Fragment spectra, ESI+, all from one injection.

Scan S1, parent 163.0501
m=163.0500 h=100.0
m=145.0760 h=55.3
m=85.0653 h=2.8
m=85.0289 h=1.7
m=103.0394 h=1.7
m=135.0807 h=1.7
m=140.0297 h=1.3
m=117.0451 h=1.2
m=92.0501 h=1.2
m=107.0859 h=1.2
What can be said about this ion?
Likely formula C8H6N2O2 ([M+H]+, ion C8H7N2O2+). RT 127 s.

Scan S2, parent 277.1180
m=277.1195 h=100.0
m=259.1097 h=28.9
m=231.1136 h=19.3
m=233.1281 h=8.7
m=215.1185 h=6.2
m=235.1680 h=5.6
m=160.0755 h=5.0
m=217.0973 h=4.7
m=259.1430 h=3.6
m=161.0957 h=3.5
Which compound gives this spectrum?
Likely formula C14H16N2O4 ([M+H]+, ion C14H17N2O4+). RT 145 s.
Fragment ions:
277.1195 C14H17N2O4+ (precursor)
233.1281 C13H17N2O2+ (CO2 lost)
231.1136 C13H15N2O2+ (CH2O2 lost)
217.0973 C12H13N2O2+ (C2H4O2 lost)
215.1185 C13H15N2O+ (CH2O3 lost)
160.0755 C10H10NO+

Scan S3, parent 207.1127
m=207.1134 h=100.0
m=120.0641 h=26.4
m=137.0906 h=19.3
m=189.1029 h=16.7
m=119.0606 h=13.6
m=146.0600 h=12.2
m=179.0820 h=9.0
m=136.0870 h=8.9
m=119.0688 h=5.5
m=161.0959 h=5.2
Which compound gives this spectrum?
The ion is C11H15N2O2+. RT 146 s.
Fragment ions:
207.1134 C11H15N2O2+ (precursor)
189.1029 C11H13N2O+ (H2O lost)
179.0820 C9H11N2O2+ (C2H4 lost)
146.0600 C9H8NO+ (C2H7NO lost)
119.0606 C7H7N2+ (C4H8O2 lost)

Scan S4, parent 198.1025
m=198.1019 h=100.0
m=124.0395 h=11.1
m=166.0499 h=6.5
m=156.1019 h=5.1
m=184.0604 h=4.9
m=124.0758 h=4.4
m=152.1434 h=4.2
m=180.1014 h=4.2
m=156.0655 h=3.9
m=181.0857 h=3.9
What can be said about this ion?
Unassigned. RT 162 s.

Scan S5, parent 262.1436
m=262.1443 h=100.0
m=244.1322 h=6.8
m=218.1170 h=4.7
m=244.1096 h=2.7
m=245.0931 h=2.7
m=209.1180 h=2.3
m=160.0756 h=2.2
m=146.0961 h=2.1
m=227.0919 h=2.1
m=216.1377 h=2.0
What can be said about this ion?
The ion is C15H20NO3+. RT 163 s.
Fragment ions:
262.1443 C15H20NO3+ (precursor)
244.1096 C15H16O3+•
218.1170 C13H16NO2+ (C2H4O lost)
216.1377 C14H18NO+ (CH2O2 lost)
209.1180 C12H17O3+ (C3H3N lost)
160.0756 C10H10NO+
146.0961 C10H12N+

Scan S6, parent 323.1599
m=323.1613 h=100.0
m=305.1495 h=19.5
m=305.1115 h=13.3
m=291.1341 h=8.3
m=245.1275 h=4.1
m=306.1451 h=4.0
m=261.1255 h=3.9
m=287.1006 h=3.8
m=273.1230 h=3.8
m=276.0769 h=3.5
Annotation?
Likely formula C16H22N2O5 ([M+H]+, ion C16H23N2O5+). RT 168 s.
Fragment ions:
323.1613 C16H23N2O5+ (precursor)
305.1495 C16H21N2O4+ (H2O lost)
291.1341 C15H19N2O4+ (CH4O lost)
273.1230 C15H17N2O3+ (CH6O2 lost)

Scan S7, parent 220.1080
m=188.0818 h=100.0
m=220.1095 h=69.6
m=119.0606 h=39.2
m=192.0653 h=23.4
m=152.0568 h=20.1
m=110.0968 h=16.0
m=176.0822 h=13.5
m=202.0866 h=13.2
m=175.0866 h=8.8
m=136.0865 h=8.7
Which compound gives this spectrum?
Tentative composition C11H14N3O2+. RT 170 s.
Fragment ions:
220.1095 C11H14N3O2+ (precursor)
188.0818 C10H10N3O+ (CH4O lost)
176.0822 C9H10N3O+ (C2H4O lost)
175.0866 C10H11N2O+ (CH3NO lost)
136.0865 C7H10N3+ (C4H4O2 lost)
119.0606 C7H7N2+
110.0968 C7H12N+

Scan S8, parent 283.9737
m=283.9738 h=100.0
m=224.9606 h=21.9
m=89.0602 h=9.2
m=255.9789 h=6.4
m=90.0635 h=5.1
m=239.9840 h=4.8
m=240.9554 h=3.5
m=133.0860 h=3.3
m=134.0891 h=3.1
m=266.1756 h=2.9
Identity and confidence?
Precursor loses CO to 255.9789, CO2 to 239.9840. RT 181 s.

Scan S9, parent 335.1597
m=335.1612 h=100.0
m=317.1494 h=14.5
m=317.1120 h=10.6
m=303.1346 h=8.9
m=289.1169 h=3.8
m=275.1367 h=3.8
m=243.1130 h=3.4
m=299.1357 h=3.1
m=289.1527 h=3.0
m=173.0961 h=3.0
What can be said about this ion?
Likely formula C17H22N2O5 ([M+H]+, ion C17H23N2O5+). A better scan would help confirm this. RT 197 s.
Fragment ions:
335.1612 C17H23N2O5+ (precursor)
317.1494 C17H21N2O4+ (H2O lost)
303.1346 C16H19N2O4+ (CH4O lost)
243.1130 C14H15N2O2+ (C3H8O3 lost)

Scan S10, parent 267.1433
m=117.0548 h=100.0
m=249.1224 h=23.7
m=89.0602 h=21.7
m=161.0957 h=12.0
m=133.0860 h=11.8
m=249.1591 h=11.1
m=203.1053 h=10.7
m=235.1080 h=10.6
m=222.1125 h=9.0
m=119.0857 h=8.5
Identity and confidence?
Ranked ion formulas (unconfirmed): C11H23O7+, score 0.52. The first would be C11H22O7 as [M+H]+. If C11H23O7+: fragments: 119.0857 C9H11+, 117.0548 C5H9O3+, 89.0602 C4H9O2+. RT 202 s.

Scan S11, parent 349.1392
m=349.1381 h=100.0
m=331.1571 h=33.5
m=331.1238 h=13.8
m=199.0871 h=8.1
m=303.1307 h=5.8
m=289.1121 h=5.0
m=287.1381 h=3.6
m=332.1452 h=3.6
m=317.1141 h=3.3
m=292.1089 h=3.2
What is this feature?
Unassigned. RT 209 s.

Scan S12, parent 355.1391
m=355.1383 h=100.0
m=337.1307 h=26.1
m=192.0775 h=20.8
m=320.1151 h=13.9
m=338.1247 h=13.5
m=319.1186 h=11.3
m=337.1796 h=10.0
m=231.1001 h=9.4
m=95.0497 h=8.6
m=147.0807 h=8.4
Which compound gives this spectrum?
Tentative composition C17H23O8+. RT 211 s.
Fragment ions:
355.1383 C17H23O8+ (precursor)
319.1186 C17H19O6+ (2 H2O lost)
192.0775 C11H12O3+•
147.0807 C10H11O+
95.0497 C6H7O+

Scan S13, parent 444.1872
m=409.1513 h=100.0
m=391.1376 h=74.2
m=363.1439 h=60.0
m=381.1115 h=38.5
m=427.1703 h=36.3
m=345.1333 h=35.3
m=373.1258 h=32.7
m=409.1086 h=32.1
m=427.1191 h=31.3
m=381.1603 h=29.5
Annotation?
Likely metal adduct ion. RT 230 s.

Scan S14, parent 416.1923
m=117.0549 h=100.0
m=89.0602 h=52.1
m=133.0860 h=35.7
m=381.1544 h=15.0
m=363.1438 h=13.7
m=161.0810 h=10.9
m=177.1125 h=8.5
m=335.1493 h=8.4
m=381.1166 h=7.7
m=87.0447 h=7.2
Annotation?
Tentative composition C19H30NO9+. RT 262 s.
Possible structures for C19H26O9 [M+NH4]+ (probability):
COC(=O)COCCOCCOCCOCCOC(=O)C(=O)c1ccccc1 0.31
none of these 0.69
Fragment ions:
381.1544 C19H25O8+ (H2O + NH3 lost)
363.1438 C19H23O7+ (2 H2O + NH3 lost)
335.1493 C18H23O6+ (CH7NO3 lost)
177.1125 C8H17O4+
161.0810 C7H13O4+
117.0549 C5H9O3+
89.0602 C4H9O2+
87.0447 C4H7O2+

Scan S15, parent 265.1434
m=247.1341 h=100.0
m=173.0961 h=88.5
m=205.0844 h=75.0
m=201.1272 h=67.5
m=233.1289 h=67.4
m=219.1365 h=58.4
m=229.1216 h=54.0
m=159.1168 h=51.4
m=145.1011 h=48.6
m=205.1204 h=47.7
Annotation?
The ion is C15H21O4+. RT 262 s.
Fragment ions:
229.1216 C15H17O2+ (2 H2O lost)
201.1272 C14H17O+ (CH2O2 + H2O lost)

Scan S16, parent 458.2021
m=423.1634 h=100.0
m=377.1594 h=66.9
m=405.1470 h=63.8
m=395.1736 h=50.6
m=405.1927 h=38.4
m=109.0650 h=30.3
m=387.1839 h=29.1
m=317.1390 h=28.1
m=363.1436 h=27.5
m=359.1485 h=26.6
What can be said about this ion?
Likely formula C21H28O10 ([M+NH4]+, ion C21H32NO10+). RT 326 s.
Fragment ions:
377.1594 C20H25O7+ (CH7NO3 lost)
363.1436 C19H23O7+ (C2H9NO3 lost)
359.1485 C20H23O6+ (CH9NO4 lost)
317.1390 C18H21O5+
109.0650 C7H9O+

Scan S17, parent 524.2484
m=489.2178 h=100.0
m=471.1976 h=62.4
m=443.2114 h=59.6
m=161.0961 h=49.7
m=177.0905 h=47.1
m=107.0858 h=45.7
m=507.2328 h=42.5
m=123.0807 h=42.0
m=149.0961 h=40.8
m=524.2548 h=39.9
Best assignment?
Likely formula C26H34O10 ([M+NH4]+, ion C26H38NO10+). RT 384 s.
Fragment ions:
524.2548 C26H38NO10+ (precursor)
177.0905 C11H13O2+
107.0858 C8H11+

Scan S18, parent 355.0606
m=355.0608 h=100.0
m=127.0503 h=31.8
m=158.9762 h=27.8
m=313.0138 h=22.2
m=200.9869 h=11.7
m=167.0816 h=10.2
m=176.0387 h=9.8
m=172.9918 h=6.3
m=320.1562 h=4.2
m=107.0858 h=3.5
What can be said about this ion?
Likely formula C16H16Cl2N2O3 ([M+H]+, ion C16H17Cl2N2O3+). Likely class: Benzene and substituted derivatives. RT 397 s.
Fragment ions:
355.0608 C16H17Cl2N2O3+ (precursor)
313.0138 C13H11Cl2N2O3+ (C3H6 lost)
200.9869 C9H7Cl2O+
176.0387 C11H9Cl+•
172.9918 C8H7Cl2+
167.0816 C8H11N2O2+
158.9762 C7H5Cl2+
127.0503 C5H7N2O2+
107.0858 C8H11+

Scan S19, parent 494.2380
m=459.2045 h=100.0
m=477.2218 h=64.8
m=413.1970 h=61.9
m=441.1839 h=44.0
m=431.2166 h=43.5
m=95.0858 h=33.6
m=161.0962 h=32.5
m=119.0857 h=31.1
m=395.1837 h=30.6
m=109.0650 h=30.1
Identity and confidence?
The ion is C25H36NO9+. RT 401 s.
Fragment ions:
431.2166 C20H33NO9+•
413.1970 C24H29O6+ (CH7NO3 lost)
119.0857 C9H11+
109.0650 C7H9O+
95.0858 C7H11+

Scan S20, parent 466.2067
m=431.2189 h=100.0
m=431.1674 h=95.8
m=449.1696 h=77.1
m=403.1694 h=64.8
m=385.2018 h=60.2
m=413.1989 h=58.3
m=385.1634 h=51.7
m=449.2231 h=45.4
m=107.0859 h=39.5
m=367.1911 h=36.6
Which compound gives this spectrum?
Tentative composition C23H32NO9+. RT 405 s.
Fragment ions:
107.0859 C8H11+

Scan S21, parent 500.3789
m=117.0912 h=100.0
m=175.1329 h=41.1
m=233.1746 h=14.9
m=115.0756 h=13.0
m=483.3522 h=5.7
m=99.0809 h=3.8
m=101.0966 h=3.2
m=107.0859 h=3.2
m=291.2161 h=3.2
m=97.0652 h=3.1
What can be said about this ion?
[M+NH4]+ of C24H50O9, probably PPG (8), CC(O)COC(C)COC(C)COC(C)COC(C)COC(C)COC(C)COC(C)CO. Likely class: Organooxygen compounds. RT 449 s.
Possible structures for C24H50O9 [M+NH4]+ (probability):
PPG (8), CC(O)COC(C)COC(C)COC(C)COC(C)COC(C)COC(C)COC(C)CO 0.75
OCCCOCCCOCCCOCCCOCCCOCCCOCCCOCCCO 0.05
CC(O)COC(C)COC(C)COC(C)COCC(C)OCC(C)OCC(C)OCC(C)O 0.04
none of these 0.16
Fragment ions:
483.3522 C24H51O9+ (NH3 lost)
233.1746 C12H25O4+
175.1329 C9H19O3+
117.0912 C6H13O2+
115.0756 C6H11O2+

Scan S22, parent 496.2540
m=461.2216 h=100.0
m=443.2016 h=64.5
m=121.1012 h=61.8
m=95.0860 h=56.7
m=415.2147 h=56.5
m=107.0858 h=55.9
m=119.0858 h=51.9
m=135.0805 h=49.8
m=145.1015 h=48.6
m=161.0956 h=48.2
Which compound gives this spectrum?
The ion is C25H38NO9+. RT 450 s.
Fragment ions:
119.0858 C9H11+
107.0858 C8H11+
95.0860 C7H11+

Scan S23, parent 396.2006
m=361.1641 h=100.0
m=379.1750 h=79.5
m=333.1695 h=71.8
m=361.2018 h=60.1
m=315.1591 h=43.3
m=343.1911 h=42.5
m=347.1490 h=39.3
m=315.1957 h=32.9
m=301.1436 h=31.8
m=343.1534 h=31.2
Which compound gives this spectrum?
Likely formula C20H26O7 ([M+NH4]+, ion C20H30NO7+). A better scan would help confirm this. RT 455 s.
Fragment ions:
379.1750 C20H27O7+ (NH3 lost)
361.1641 C20H25O6+ (H2O + NH3 lost)
347.1490 C19H23O6+ (CH7NO lost)
343.1534 C20H23O5+ (2 H2O + NH3 lost)
333.1695 C19H25O5+ (CH5NO2 lost)
315.1591 C19H23O4+ (CH7NO3 lost)
301.1436 C18H21O4+ (C2H9NO3 lost)

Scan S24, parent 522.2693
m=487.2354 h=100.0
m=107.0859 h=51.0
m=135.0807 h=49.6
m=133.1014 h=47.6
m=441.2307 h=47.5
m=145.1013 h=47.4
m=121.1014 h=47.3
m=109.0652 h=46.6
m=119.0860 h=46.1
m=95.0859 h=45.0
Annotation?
Likely formula C27H36O9 ([M+NH4]+, ion C27H40NO9+). RT 459 s.
Fragment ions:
119.0860 C9H11+
109.0652 C7H9O+
107.0859 C8H11+
95.0859 C7H11+

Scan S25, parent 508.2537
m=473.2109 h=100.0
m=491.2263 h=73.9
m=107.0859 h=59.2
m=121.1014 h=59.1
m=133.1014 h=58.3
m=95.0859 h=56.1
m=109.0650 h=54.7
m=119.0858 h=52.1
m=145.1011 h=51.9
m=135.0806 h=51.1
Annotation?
Likely formula C26H34O9 ([M+NH4]+, ion C26H38NO9+). RT 478 s.
Fragment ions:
491.2263 C26H35O9+ (NH3 lost)
119.0858 C9H11+
109.0650 C7H9O+
107.0859 C8H11+
95.0859 C7H11+

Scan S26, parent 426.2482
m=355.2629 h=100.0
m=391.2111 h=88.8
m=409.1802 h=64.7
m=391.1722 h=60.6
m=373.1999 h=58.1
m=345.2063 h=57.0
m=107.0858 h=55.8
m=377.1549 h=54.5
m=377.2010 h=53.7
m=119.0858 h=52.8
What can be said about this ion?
Tentative composition C22H36NO7+. RT 507 s.
Fragment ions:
391.2111 C22H31O6+ (H2O + NH3 lost)
373.1999 C22H29O5+ (2 H2O + NH3 lost)
345.2063 C21H29O4+ (CH7NO3 lost)
119.0858 C9H11+
107.0858 C8H11+

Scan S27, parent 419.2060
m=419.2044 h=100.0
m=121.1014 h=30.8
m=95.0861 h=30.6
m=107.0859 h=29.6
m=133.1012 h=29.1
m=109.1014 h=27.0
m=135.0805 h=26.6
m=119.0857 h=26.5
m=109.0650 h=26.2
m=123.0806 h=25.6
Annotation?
Likely formula C23H30O7 ([M+H]+, ion C23H31O7+). RT 510 s.
Fragment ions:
419.2044 C23H31O7+ (precursor)
119.0857 C9H11+
109.1014 C8H13+
109.0650 C7H9O+
107.0859 C8H11+
95.0861 C7H11+

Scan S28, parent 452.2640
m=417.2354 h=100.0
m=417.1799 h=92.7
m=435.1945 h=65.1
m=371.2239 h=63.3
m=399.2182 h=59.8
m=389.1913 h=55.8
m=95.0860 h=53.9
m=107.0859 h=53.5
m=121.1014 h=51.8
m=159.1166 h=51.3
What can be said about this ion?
Tentative composition C24H38NO7+. RT 512 s.
Fragment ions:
107.0859 C8H11+
95.0860 C7H11+

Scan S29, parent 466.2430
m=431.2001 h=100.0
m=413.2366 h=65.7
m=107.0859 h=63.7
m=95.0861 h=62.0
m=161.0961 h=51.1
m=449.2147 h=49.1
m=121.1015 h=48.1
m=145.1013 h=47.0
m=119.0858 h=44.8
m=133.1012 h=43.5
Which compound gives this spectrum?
Likely formula C24H32O8 ([M+NH4]+, ion C24H36NO8+). RT 518 s.
Fragment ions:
119.0858 C9H11+
107.0859 C8H11+
95.0861 C7H11+

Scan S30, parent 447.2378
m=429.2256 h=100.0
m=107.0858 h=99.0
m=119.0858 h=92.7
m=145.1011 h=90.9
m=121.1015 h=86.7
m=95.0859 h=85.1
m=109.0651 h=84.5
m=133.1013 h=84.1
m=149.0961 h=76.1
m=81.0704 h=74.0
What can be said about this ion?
Likely formula C25H34O7 ([M+H]+, ion C25H35O7+). RT 525 s.
Fragment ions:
119.0858 C9H11+
109.0651 C7H9O+
107.0858 C8H11+
95.0859 C7H11+
81.0704 C6H9+

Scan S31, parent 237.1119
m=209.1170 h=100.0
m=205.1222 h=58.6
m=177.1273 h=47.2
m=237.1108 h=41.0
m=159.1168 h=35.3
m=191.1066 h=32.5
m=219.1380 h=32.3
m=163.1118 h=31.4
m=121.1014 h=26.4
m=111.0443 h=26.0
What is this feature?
The ion is C13H17O4+. A better scan would help confirm this. RT 538 s.
Fragment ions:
237.1108 C13H17O4+ (precursor)
209.1170 C12H17O3+ (CO lost)
191.1066 C12H15O2+ (CH2O2 lost)
163.1118 C11H15O+ (C2H2O3 lost)
111.0443 C6H7O2+

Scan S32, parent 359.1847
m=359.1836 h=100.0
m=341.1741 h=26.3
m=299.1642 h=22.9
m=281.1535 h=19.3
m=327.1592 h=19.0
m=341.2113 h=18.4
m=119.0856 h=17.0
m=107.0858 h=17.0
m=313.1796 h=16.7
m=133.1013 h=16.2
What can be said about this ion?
Tentative composition C21H27O5+. A better scan would help confirm this. RT 539 s.
Fragment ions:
359.1836 C21H27O5+ (precursor)
341.1741 C21H25O4+ (H2O lost)
327.1592 C20H23O4+ (CH4O lost)
313.1796 C20H25O3+ (CH2O2 lost)
299.1642 C19H23O3+ (C2H4O2 lost)
281.1535 C19H21O2+ (C2H6O3 lost)
119.0856 C9H11+
107.0858 C8H11+

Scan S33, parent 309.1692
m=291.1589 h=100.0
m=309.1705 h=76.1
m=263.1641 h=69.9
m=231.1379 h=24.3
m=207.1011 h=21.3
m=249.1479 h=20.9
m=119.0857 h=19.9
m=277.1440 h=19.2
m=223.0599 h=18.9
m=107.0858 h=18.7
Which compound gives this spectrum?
The ion is C17H25O5+. A better scan would help confirm this. RT 542 s.
Fragment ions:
309.1705 C17H25O5+ (precursor)
291.1589 C17H23O4+ (H2O lost)
277.1440 C16H21O4+ (CH4O lost)
263.1641 C16H23O3+ (CH2O2 lost)
249.1479 C15H21O3+ (C2H4O2 lost)
231.1379 C15H19O2+ (C2H6O3 lost)
223.0599 C11H11O5+ (C6H14 lost)
207.1011 C12H15O3+
119.0857 C9H11+
107.0858 C8H11+

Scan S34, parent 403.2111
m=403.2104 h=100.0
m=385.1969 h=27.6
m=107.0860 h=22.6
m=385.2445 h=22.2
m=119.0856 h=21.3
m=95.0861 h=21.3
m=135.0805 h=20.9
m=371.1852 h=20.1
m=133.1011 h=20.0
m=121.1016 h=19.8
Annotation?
The ion is C23H31O6+. RT 542 s.
Fragment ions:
403.2104 C23H31O6+ (precursor)
371.1852 C22H27O5+ (CH4O lost)
119.0856 C9H11+
107.0860 C8H11+
95.0861 C7H11+

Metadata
Source given for the study: environmental samples
Acquired on: Q Exactive
Preparation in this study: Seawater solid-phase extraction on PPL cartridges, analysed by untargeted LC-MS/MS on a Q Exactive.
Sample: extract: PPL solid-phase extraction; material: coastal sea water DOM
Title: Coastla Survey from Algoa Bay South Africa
